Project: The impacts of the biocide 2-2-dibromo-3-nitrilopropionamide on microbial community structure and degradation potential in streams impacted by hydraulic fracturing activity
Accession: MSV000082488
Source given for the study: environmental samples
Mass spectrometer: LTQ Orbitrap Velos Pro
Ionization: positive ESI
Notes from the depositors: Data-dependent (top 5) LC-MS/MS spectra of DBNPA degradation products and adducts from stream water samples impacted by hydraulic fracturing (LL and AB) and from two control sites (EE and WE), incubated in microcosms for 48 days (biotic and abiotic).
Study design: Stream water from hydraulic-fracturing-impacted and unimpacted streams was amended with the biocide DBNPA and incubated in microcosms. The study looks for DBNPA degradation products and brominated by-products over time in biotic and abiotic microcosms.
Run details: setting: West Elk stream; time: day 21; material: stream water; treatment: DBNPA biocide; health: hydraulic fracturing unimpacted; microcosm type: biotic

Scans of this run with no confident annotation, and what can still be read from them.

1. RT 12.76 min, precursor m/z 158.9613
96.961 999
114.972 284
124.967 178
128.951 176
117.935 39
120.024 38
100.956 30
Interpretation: Likely inorganic or metal-containing ion. Estimated probability 0.80.

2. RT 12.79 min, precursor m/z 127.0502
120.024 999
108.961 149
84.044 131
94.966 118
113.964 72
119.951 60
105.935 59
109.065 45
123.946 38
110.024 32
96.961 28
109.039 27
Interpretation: C5H7N2O2+; most likely C5H6N2O2 as [M+H]+. No structure assigned. Some main peaks are unassigned, so the spectrum may be mixed.

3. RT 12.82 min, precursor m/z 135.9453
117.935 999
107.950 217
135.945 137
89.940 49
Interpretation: Likely inorganic or metal-containing ion. Estimated probability 0.80.

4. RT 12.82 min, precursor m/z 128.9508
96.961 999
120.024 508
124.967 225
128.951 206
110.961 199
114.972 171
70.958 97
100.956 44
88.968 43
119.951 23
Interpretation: Likely inorganic or metal-containing ion. Estimated probability 0.80.

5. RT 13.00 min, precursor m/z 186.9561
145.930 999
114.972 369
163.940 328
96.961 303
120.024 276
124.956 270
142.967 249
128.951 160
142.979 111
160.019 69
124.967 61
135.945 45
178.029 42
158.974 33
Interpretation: Likely inorganic or metal-containing ion. Estimated probability 0.80.

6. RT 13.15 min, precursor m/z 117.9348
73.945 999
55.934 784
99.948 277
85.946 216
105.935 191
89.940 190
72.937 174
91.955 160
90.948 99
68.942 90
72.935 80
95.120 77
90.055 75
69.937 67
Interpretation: Likely inorganic or metal-containing ion. Estimated probability 0.80.

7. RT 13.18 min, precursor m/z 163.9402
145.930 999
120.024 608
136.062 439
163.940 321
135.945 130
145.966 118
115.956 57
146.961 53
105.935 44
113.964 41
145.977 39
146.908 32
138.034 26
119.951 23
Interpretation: Likely inorganic or metal-containing ion. Estimated probability 0.80.

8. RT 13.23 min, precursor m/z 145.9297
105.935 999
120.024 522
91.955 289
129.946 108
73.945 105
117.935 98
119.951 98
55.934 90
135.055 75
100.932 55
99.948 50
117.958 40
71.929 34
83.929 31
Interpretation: Likely inorganic or metal-containing ion. Estimated probability 0.80.

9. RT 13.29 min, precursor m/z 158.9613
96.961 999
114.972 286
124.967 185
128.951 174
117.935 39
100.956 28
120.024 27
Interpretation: Likely inorganic or metal-containing ion. Estimated probability 0.80.

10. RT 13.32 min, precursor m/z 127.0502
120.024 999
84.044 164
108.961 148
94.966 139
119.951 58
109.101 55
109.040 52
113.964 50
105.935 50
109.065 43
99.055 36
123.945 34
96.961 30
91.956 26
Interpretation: C5H7N2O2+; most likely C5H6N2O2 as [M+H]+. No structure assigned. Some main peaks are unassigned, so the spectrum may be mixed.

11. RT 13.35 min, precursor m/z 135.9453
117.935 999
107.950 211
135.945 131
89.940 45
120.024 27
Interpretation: Likely inorganic or metal-containing ion. Estimated probability 0.80.

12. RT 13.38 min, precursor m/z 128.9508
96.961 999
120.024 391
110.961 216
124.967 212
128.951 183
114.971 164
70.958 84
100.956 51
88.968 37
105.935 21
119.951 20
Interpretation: Likely inorganic or metal-containing ion. Estimated probability 0.80.

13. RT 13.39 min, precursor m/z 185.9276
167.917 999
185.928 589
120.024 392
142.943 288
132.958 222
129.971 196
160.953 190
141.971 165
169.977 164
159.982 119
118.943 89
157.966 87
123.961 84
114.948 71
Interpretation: Likely inorganic or metal-containing ion. Estimated probability 0.80.

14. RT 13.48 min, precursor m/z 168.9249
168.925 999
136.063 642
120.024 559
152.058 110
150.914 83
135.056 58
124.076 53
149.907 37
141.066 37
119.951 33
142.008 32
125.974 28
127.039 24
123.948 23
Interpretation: Likely inorganic or metal-containing ion. This scan alone may not settle the call. Estimated probability 0.78.

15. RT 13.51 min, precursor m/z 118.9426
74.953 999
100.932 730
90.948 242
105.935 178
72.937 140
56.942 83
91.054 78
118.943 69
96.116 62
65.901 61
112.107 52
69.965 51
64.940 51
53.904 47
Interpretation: Likely inorganic or metal-containing ion. Estimated probability 0.80.
